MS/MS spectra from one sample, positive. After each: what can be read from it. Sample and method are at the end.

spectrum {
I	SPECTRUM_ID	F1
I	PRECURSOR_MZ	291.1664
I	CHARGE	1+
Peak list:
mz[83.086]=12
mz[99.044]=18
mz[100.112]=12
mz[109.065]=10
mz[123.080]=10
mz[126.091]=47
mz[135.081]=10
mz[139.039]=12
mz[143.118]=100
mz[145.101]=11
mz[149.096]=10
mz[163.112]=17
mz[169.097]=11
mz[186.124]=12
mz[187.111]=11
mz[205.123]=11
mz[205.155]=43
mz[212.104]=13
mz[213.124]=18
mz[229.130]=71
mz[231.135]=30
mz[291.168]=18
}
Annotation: Ion formula probably C11H23N4O5+. The call may need more than this one scan. It comes off at 2.5 min.
Ranked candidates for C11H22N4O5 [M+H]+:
  glycylseryllysine, NCCCCC(NC(=O)C(CO)NC(=O)CN)C(=O)O: 28%
  not listed: 72%
Assigned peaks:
  291.168 C11H23N4O5+ (precursor)
  231.135 C10H19N2O4+ loss of CH4N2O
  229.130 C9H17N4O3+ loss of C2H6O2
  213.124 C10H17N2O3+ loss of CH6N2O2
  212.104 C9H14N3O3+ loss of C2H9NO2
  205.155 C9H21N2O3+ loss of C2H2N2O2
  186.124 C8H16N3O2+
  169.097 C8H13N2O2+
  143.118 C7H15N2O+
  139.039 C7H7O3+
  135.081 C9H11O+
  126.091 C7H12NO+
  123.080 C8H11O+
  109.065 C7H9O+
  100.112 C6H14N+
  99.044 C5H7O2+
  83.086 C6H11+

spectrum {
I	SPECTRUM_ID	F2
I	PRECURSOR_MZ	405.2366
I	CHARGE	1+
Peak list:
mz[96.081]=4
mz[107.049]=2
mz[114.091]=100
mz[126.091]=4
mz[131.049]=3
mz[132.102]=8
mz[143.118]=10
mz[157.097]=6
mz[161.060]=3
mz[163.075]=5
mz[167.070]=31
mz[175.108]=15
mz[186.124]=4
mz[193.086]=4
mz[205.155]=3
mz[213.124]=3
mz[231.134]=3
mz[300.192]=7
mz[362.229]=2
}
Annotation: Low-mass fragments fit 157.097 C7H13N2O2+, 143.118 C7H15N2O+, 132.102 C6H14NO2+, 114.091 C6H12NO+. It comes off at 3.1 min.

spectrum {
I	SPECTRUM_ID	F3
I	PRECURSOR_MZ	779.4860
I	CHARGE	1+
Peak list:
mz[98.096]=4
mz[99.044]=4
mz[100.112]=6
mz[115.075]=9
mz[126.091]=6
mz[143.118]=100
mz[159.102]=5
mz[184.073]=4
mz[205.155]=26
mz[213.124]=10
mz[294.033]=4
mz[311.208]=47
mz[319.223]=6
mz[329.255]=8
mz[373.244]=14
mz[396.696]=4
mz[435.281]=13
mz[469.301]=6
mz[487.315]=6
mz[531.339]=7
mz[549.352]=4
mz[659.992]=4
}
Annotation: Low-mass fragments fit 143.118 C7H15N2O+, 126.091 C7H12NO+, 115.075 C6H11O2+, 100.112 C6H14N+. It comes off at 4.2 min.

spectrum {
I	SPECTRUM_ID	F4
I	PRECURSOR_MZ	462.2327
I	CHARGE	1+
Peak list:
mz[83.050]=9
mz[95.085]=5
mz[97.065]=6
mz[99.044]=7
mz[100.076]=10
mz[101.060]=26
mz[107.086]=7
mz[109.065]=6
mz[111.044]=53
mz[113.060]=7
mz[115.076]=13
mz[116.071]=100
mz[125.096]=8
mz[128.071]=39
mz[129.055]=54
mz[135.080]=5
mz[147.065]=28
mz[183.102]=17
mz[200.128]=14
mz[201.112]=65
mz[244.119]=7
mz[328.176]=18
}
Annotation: Ion formula probably C21H36NO10+. It comes off at 4.2 min.
Assigned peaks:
  328.176 C16H26NO6+
  244.119 C11H18NO5+
  201.112 C10H17O4+
  200.128 C10H18NO3+
  183.102 C10H15O3+
  147.065 C6H11O4+
  135.080 C9H11O+
  129.055 C6H9O3+
  128.071 C6H10NO2+
  116.071 C5H10NO2+
  115.076 C6H11O2+
  113.060 C6H9O2+
  111.044 C6H7O2+
  109.065 C7H9O+
  107.086 C8H11+
  101.060 C5H9O2+
  100.076 C5H10NO+
  99.044 C5H7O2+
  97.065 C6H9O+
  95.085 C7H11+
  83.050 C5H7O+

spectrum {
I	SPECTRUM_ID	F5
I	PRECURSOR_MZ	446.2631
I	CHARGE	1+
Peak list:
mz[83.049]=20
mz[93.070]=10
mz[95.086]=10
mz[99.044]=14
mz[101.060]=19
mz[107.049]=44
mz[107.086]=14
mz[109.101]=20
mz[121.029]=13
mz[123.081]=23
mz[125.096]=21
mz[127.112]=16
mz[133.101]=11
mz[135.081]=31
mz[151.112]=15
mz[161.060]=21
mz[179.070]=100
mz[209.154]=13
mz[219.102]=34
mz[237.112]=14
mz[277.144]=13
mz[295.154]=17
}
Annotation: Ranked ion formulas (unconfirmed): C22H37N3NaO5+ (score 0.10, explains 100%). Low-mass fragments fit 151.112 C10H15O+, 135.081 C9H11O+, 133.101 C10H13+, 127.112 C8H15O+, 123.081 C8H11O+, 109.101 C8H13+, 107.086 C8H11+, 107.049 C7H7O+, 101.060 C5H9O2+, 99.044 C5H7O2+, 95.086 C7H11+, 93.070 C7H9+, 83.049 C5H7O+. It comes off at 4.5 min.

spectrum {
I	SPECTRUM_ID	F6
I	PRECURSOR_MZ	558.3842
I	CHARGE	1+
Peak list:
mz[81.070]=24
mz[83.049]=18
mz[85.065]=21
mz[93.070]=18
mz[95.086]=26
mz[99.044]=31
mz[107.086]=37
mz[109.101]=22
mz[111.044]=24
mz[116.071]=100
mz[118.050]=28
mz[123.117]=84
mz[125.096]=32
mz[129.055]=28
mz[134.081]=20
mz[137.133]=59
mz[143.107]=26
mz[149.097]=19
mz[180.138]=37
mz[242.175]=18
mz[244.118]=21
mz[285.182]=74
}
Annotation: Ion formula probably C26H56NO11+. This scan alone may not settle the call. It comes off at 4.6 min.
Assigned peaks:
  244.118 C11H18NO5+
  242.175 C13H24NO3+
  180.138 C11H18NO+
  149.097 C10H13O+
  143.107 C8H15O2+
  137.133 C10H17+
  129.055 C6H9O3+
  123.117 C9H15+
  111.044 C6H7O2+
  109.101 C8H13+
  107.086 C8H11+
  99.044 C5H7O2+
  95.086 C7H11+
  93.070 C7H9+
  85.065 C5H9O+
  83.049 C5H7O+
  81.070 C6H9+

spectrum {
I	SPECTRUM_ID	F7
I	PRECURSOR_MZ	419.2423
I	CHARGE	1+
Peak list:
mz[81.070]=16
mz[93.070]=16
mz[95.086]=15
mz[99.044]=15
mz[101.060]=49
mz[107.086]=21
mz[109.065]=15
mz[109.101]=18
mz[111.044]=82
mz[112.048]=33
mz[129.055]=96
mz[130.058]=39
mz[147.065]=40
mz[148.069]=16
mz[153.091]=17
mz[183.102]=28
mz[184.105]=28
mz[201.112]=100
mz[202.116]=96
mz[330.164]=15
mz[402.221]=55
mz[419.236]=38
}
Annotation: Low-mass fragments fit 147.065 C6H11O4+, 129.055 C6H9O3+, 111.044 C6H7O2+, 109.101 C8H13+, 109.065 C7H9O+, 107.086 C8H11+, 101.060 C5H9O2+, 99.044 C5H7O2+, 95.086 C7H11+, 93.070 C7H9+, 81.070 C6H9+. It comes off at 5.1 min.

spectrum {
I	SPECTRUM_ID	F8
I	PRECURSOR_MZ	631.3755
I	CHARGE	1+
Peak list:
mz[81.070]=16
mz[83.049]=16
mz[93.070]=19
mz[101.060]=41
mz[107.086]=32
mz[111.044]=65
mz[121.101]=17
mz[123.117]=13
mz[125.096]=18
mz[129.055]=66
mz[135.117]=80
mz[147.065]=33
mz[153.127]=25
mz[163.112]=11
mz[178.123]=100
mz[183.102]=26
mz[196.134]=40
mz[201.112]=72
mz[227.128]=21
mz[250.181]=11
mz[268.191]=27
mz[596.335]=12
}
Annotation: Ranked ion formulas (unconfirmed): C38H51N2O6+ (score 0.24, explains 100%). Low-mass fragments fit 163.112 C11H15O+, 153.127 C10H17O+, 147.065 C6H11O4+, 135.117 C10H15+, 129.055 C6H9O3+, 123.117 C9H15+, 121.101 C9H13+, 111.044 C6H7O2+, 107.086 C8H11+, 101.060 C5H9O2+, 93.070 C7H9+, 83.049 C5H7O+, 81.070 C6H9+. It comes off at 5.2 min.

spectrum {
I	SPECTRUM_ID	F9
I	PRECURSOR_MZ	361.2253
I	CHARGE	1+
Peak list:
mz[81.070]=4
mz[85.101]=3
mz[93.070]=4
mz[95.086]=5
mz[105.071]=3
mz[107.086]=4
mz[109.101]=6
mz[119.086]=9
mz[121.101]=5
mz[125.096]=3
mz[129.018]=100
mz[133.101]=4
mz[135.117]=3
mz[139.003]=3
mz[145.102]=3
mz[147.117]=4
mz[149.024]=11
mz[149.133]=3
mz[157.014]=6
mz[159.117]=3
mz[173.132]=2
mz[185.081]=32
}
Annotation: Low-mass fragments fit 157.014 C6H5O5+, 129.018 C5H5O4+, 121.101 C9H13+, 119.086 C9H11+, 109.101 C8H13+, 95.086 C7H11+. It comes off at 6.8 min.

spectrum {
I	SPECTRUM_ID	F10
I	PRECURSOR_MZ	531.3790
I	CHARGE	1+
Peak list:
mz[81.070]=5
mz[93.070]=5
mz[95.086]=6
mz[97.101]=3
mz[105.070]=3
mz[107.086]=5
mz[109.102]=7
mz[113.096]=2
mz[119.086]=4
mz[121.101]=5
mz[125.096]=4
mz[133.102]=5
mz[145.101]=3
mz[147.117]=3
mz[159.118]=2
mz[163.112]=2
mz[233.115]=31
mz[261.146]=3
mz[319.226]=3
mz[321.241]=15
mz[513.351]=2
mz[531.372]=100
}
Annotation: Low-mass fragments fit 163.112 C11H15O+, 147.117 C11H15+, 145.101 C11H13+, 133.102 C10H13+, 121.101 C9H13+, 119.086 C9H11+, 109.102 C8H13+, 107.086 C8H11+, 105.070 C8H9+, 97.101 C7H13+, 95.086 C7H11+, 93.070 C7H9+, 81.070 C6H9+. It comes off at 7.0 min.

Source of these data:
Source given for the study: Homo sapiens
Mass spectrometer: Q Exactive
Sample: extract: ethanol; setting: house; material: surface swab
Study: Homechem LCMS data
Keywords: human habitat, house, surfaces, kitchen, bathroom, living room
